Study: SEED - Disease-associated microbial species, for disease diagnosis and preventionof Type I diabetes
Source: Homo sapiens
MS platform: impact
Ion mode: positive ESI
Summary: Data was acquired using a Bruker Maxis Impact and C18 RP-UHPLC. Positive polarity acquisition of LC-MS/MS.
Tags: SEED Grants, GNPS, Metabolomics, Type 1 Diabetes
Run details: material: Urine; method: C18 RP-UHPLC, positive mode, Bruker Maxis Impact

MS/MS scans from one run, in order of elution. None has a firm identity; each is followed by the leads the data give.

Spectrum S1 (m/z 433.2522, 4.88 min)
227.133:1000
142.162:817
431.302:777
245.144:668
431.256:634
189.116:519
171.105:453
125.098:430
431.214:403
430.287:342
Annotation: Fragments with one fitting formula: 125.098 C8H13O+.

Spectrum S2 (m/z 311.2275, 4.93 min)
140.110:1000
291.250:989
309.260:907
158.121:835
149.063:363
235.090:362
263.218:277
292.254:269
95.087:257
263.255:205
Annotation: Fragments with one fitting formula: 95.087 C7H11+.

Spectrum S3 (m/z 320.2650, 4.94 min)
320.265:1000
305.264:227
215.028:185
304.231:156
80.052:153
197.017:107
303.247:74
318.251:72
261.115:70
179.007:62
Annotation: Not annotated.

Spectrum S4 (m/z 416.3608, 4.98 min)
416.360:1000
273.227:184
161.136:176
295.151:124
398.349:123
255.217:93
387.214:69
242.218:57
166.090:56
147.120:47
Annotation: Losses from the precursor: H2O to 398.349.

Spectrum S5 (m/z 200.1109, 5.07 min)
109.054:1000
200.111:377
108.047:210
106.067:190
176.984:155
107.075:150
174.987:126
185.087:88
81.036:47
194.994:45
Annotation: Candidate ion formulas, none certain: C10H18NOS+ 0.52. Under C10H18NOS+: main product ions: 108.047 C3H10NOS+, 106.067 C4H12NS+.

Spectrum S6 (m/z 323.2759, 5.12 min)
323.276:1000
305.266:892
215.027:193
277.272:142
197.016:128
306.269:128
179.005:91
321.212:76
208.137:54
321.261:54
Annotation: Losses from the precursor: H2O to 305.266, CH2O2 to 277.272.

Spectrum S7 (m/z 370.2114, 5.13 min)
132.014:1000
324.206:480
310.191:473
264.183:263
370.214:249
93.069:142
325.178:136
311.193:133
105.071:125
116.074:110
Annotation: Losses from the precursor: CH2O2 to 324.206, C2H4O2 to 310.191.

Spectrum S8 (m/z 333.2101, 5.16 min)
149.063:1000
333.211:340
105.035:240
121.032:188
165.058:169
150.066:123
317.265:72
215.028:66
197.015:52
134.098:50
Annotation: Best ion formula, uncertain: C20H29O4+. A better scan would help confirm this. Some main peaks are unassigned, so the spectrum may be mixed.

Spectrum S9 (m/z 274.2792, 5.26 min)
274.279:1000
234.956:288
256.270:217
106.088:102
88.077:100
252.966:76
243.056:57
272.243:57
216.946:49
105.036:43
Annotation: Losses from the precursor: H2O to 256.270. Fragments with one fitting formula: 106.088 C4H12NO2+.

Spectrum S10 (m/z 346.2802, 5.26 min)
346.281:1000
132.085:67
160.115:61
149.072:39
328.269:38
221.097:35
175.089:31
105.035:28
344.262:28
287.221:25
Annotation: Losses from the precursor: H2O to 328.269.

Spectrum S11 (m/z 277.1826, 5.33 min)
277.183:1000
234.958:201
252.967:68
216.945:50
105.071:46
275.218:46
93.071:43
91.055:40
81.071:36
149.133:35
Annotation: Ion formula C17H25O3+; adduct and structure open. A better scan would help confirm this.

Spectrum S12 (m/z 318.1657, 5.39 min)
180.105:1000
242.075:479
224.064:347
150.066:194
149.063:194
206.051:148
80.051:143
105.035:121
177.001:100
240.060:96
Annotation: Fragments with one fitting formula: 80.051 C5H6N+. Candidate ion formulas, none certain: C15H29NO2PS+ 0.10.

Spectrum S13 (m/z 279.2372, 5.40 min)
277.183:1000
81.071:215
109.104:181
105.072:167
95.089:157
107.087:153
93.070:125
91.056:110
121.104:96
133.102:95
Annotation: Unassigned.

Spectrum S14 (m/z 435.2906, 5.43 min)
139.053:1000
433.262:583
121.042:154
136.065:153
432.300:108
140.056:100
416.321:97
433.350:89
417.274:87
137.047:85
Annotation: Best ion formula, uncertain: C24H39N2O5+. A better scan would help confirm this. (p = 0.73).
Assigned peaks: 139.053 C11H7+ | 417.274 C24H37N2O4+ (loss of H2O)

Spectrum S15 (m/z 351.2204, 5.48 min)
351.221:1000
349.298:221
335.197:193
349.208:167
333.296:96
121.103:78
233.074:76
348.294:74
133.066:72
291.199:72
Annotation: Best ion formula, uncertain: C20H31O5+. A better scan would help confirm this.

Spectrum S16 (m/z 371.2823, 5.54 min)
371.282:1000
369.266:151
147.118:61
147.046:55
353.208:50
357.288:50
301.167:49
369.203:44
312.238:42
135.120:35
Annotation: Unassigned.

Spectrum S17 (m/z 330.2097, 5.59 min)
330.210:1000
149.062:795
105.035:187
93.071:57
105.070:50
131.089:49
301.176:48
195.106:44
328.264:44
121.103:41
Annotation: Ion formula C20H28NO3+; adduct and structure open. A better scan would help confirm this.

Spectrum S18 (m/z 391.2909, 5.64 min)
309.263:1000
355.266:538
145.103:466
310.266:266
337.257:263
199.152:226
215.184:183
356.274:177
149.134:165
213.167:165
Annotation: Losses from the precursor: 3 H2O to 337.257. Fragments with one fitting formula: 149.134 C11H17+. Candidate ion formulas, none certain: C21H43O4S+ 0.14.

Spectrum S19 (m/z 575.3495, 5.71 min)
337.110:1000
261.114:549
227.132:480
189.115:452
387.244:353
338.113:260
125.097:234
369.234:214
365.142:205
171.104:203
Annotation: Best ion formula, uncertain: C29H51O11+. A better scan would help confirm this.

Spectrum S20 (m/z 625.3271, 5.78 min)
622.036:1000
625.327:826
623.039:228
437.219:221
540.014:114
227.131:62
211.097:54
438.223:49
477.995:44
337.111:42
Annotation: Best ion formula, uncertain: C30H50NaO12+. A better scan would help confirm this. Some main peaks are unassigned, so the spectrum may be mixed.

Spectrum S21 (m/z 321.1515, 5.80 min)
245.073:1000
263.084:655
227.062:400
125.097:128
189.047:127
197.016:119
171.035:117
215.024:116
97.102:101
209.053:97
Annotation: Reads as metal adduct ion. (p = 0.56)

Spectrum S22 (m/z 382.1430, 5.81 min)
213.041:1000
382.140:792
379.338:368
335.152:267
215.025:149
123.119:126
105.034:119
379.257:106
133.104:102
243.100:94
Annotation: Fragments with one fitting formula: 123.119 C9H15+.

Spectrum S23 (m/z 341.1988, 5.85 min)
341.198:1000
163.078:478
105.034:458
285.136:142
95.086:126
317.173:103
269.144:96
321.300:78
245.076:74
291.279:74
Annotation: Losses from the precursor: C4H8 to 285.136. Fragments with one fitting formula: 95.086 C7H11+.

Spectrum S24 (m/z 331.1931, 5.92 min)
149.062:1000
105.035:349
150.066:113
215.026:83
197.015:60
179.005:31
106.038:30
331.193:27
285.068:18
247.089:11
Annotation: Best ion formula, uncertain: C20H27O4+. A better scan would help confirm this. (p = 0.75).
Assigned peaks: 105.035 C7H5O+ | 149.062 C9H9O2+ (loss of C11H18O2) | 331.193 C20H27O4+ (precursor)

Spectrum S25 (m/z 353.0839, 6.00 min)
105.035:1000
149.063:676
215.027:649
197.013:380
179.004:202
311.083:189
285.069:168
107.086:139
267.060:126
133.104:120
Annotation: Fragments with one fitting formula: 107.086 C8H11+. Candidate ion formulas, none certain: C15H18ClN4O2S+ 0.17; C12H21N2O6S2+ 0.09.

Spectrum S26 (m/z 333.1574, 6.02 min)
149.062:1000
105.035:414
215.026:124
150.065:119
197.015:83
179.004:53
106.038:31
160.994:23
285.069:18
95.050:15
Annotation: Candidate ion formulas, none certain: C14H26N2O5P+ 0.17.

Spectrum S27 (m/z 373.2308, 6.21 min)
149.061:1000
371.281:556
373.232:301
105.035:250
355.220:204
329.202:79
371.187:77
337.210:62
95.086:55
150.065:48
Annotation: Best ion formula, uncertain: C21H34NaO4+. Another ion of the same compound would help confirm this. (p = 0.74).
Assigned peaks: 95.086 C7H11+ | 105.035 C7H5O+ | 149.061 C9H9O2+ | 373.232 C21H34NaO4+ (precursor)

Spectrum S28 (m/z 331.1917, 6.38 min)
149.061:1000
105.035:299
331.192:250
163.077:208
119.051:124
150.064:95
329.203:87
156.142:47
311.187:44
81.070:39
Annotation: Tentatively 2-(2-heptoxyethoxy)ethyl benzoate, CCCCCCCOCCOCCOC(=O)c1ccccc1 (C18H28O4, [M+Na]+). (p = 0.56).
Assigned peaks: 105.035 C7H5O+ | 119.051 C8H7O+ | 149.061 C9H9O2+ (loss of C9H19NaO2) | 331.192 C18H28NaO4+ (precursor)
Candidates for C18H28O4 [M+Na]+, with the chance of each: 2-(2-heptoxyethoxy)ethyl benzoate, CCCCCCCOCCOCCOC(=O)c1ccccc1: 0.56 | none of these: 0.44

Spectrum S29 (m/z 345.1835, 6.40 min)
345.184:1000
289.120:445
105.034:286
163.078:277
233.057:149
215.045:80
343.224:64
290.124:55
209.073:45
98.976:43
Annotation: Best ion formula, uncertain: C15H31NaO5P+. A better scan would help confirm this. (p = 0.73).
Assigned peaks: 105.034 C7H5O+ | 215.045 C7H13NaO4P+ (loss of C8H18O) | 233.057 C7H15NaO5P+ (loss of C8H16) | 289.120 C11H23NaO5P+ (loss of C4H8) | 345.184 C15H31NaO5P+ (precursor)
Candidates for C15H31O5P [M+Na]+, with the chance of each: butyl 3-dibutoxyphosphorylpropanoate, CCCCOC(=O)CCP(=O)(OCCCC)OCCCC: 0.29 | butyl 2-dibutoxyphosphorylpropanoate, CCCCOC(=O)C(C)P(=O)(OCCCC)OCCCC: 0.04 | none of these: 0.67

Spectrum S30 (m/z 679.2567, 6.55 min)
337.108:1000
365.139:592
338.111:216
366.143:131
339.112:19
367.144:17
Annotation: Candidate ion formulas, none certain: C31H44NaO15+ 0.11.

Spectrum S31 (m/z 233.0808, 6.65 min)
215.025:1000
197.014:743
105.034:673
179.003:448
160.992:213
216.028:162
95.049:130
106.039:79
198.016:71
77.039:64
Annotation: Best ion formula, uncertain: C11H14NaO4+. Another ion of the same compound would help confirm this. Some main peaks are unassigned, so the spectrum may be mixed.

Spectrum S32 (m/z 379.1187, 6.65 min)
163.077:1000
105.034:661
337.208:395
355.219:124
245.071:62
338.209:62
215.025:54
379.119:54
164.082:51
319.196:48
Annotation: Ion C20H20NaO6+, likely [M+Na]+ of C20H20O6; structure open. A better scan would help confirm this. (p = 0.75).
Assigned peaks: 105.034 C7H5O+ | 163.077 C10H11O2+ | 379.119 C20H20NaO6+ (precursor)

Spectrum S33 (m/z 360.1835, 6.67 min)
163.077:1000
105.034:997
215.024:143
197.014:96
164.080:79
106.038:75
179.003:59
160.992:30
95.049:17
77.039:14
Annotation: Tentatively Di(propylene glycol) dibenzoate, CC(COCC(C)OC(=O)c1ccccc1)OC(=O)c1ccccc1 (C20H22O5, [M+NH4]+). (p = 0.62).
Assigned peaks: 105.034 C7H5O+ | 163.077 C10H11O2+ (loss of C10H15NO3)
Candidates for C20H22O5 [M+NH4]+, with the chance of each: Di(propylene glycol) dibenzoate, CC(COCC(C)OC(=O)c1ccccc1)OC(=O)c1ccccc1: 0.62 | 2-(2-benzoyloxypropoxy)propyl benzoate, CC(COC(=O)c1ccccc1)OCC(C)OC(=O)c1ccccc1: 0.14 | 2-(1-benzoyloxypropan-2-yloxy)propyl benzoate, CC(COC(=O)c1ccccc1)OC(C)COC(=O)c1ccccc1: 0.06 | 3-(3-benzoyloxypropoxy)propyl benzoate, O=C(OCCCOCCCOC(=O)c1ccccc1)c1ccccc1: 0.04 | none of these: 0.14

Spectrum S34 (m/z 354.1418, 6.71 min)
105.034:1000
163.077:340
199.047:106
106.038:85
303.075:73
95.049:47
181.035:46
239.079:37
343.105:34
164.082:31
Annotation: Unassigned.
